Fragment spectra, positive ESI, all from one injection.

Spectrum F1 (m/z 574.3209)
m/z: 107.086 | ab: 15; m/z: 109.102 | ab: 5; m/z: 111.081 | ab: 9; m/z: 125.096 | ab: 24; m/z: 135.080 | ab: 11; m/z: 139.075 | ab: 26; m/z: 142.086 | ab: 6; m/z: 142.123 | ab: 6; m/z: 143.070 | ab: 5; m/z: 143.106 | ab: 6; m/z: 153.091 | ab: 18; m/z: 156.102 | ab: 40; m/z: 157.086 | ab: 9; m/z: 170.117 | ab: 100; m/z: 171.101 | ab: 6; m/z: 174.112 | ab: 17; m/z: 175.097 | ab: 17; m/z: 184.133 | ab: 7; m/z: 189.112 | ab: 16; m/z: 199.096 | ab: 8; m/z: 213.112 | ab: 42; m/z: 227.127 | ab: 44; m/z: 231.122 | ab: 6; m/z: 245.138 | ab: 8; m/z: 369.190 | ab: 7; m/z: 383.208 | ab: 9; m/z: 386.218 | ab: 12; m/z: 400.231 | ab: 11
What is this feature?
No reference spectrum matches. No confident formula. Fragments with one fitting formula: 174.112 C8H16NO3+, 170.117 C9H16NO2+, 157.086 C8H13O3+, 156.102 C8H14NO2+, 143.106 C8H15O2+, 143.070 C7H11O3+, 142.123 C8H16NO+, 142.086 C7H12NO2+, 135.080 C9H11O+, 125.096 C8H13O+, 111.081 C7H11O+, 109.102 C8H13+, 107.086 C8H11+. Eluted at 4.2 min.

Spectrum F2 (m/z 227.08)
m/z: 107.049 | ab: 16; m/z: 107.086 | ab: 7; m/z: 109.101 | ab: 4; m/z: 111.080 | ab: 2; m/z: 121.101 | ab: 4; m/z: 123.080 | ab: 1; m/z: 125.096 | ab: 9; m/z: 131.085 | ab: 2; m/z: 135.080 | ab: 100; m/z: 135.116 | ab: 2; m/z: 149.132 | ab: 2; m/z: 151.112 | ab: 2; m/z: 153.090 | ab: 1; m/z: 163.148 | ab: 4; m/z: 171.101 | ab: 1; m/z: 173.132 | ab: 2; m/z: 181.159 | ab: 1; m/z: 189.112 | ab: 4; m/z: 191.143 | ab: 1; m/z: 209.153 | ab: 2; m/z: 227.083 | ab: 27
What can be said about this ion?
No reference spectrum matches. No confident formula. Fragments with one fitting formula: 135.080 C9H11O+, 107.086 C8H11+, 107.049 C7H7O+. Eluted at 4.2 min.

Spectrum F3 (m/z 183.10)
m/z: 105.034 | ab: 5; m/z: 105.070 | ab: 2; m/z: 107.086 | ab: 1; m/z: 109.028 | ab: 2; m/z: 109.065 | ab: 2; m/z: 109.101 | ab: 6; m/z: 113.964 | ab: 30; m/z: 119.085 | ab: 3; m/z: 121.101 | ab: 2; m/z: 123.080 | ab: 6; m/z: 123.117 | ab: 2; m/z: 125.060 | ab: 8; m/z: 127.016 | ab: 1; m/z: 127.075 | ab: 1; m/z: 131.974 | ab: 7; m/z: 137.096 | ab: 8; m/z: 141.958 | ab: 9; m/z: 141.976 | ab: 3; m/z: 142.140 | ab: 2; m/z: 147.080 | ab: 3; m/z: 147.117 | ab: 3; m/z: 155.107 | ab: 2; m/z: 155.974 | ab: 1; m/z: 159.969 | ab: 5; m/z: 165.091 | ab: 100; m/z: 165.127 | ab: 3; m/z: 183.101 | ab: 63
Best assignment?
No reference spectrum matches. No confident formula. Fragments with one fitting formula: 137.096 C9H13O+, 125.060 C7H9O2+, 123.080 C8H11O+, 109.101 C8H13+. Eluted at 4.2 min.

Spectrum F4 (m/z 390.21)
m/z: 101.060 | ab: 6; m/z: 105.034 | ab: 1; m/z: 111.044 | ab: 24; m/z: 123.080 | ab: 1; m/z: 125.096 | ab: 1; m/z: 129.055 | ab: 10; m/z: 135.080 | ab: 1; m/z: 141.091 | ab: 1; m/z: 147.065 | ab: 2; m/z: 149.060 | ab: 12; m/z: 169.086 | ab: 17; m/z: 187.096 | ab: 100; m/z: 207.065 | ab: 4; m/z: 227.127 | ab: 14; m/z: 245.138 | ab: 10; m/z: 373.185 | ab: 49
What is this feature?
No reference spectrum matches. No confident formula. Fragments with one fitting formula: 129.055 C6H9O3+, 111.044 C6H7O2+, 101.060 C5H9O2+. Eluted at 4.2 min.

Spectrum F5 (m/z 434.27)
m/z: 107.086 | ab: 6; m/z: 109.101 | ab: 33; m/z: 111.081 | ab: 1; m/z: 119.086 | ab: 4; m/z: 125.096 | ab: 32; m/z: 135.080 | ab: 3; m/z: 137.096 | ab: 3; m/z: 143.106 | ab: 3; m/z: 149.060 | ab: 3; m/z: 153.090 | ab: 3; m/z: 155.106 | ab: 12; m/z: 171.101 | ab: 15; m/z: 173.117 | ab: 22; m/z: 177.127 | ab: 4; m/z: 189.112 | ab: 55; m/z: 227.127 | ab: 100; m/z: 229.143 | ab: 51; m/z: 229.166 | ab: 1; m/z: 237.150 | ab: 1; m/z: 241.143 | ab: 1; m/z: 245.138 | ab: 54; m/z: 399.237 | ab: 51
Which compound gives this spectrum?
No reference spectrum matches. No confident formula. Fragments with one fitting formula: 173.117 C9H17O3+, 171.101 C9H15O3+, 155.106 C9H15O2+, 125.096 C8H13O+, 109.101 C8H13+, 107.086 C8H11+. Eluted at 4.2 min.

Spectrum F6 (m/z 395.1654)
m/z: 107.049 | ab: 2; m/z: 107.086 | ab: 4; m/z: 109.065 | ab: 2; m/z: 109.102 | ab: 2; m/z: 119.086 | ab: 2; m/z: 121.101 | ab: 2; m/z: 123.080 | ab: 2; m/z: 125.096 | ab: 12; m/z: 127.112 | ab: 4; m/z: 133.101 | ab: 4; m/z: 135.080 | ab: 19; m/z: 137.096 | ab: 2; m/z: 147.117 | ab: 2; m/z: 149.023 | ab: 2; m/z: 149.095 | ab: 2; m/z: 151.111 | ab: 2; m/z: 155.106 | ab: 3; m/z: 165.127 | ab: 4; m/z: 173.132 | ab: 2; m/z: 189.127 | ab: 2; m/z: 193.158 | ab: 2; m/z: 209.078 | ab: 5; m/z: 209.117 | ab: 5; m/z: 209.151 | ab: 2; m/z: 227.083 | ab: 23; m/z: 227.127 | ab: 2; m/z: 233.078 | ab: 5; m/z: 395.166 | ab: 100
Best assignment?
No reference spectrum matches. No confident formula. Fragments with one fitting formula: 173.132 C13H17+, 165.127 C11H17O+, 155.106 C9H15O2+, 151.111 C10H15O+, 147.117 C11H15+, 137.096 C9H13O+, 135.080 C9H11O+, 133.101 C10H13+, 127.112 C8H15O+, 125.096 C8H13O+, 123.080 C8H11O+, 121.101 C9H13+, 119.086 C9H11+, 109.102 C8H13+, 109.065 C7H9O+, 107.086 C8H11+, 107.049 C7H7O+. Eluted at 4.2 min.

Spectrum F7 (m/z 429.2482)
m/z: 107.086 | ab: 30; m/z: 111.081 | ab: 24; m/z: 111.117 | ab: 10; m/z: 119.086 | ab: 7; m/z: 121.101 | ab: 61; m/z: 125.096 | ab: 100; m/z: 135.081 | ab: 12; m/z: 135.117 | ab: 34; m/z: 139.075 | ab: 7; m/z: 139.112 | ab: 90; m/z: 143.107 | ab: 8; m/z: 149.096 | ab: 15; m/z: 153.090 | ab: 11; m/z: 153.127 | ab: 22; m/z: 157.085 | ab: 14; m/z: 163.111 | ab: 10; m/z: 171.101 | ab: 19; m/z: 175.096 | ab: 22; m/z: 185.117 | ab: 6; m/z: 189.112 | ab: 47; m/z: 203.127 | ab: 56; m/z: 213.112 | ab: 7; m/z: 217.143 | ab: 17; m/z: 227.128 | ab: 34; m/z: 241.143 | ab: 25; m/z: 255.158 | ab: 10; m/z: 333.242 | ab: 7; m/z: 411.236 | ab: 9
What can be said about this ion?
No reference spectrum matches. No confident formula. Fragments with one fitting formula: 171.101 C9H15O3+, 153.127 C10H17O+, 149.096 C10H13O+, 143.107 C8H15O2+, 139.112 C9H15O+, 135.117 C10H15+, 135.081 C9H11O+, 125.096 C8H13O+, 121.101 C9H13+, 119.086 C9H11+, 111.117 C8H15+, 111.081 C7H11O+, 107.086 C8H11+. Eluted at 4.2 min.

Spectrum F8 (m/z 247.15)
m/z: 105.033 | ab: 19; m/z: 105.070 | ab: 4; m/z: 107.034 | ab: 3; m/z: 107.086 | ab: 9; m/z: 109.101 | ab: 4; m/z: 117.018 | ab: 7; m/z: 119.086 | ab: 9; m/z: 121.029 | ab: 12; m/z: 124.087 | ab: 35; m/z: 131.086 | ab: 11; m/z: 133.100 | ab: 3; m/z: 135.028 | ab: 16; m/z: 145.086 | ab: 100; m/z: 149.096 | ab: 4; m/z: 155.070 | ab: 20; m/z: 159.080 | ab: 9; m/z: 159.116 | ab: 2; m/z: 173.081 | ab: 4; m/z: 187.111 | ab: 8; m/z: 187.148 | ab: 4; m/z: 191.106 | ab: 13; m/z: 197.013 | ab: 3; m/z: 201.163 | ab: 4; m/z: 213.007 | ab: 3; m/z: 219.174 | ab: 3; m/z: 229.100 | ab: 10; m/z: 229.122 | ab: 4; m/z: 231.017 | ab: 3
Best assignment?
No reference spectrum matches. No confident formula. Fragments with one fitting formula: 131.086 C10H11+, 119.086 C9H11+, 107.086 C8H11+. Eluted at 4.2 min.

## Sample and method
Listed for the study as a whole: Homo sapiens, Felis catus
Acquired on: qExactive
Method: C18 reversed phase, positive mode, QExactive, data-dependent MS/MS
Extract: 70% methanol swab extract
Title: Fermentation Festival Samples GNPS
Keywords: Fermentation
Accession: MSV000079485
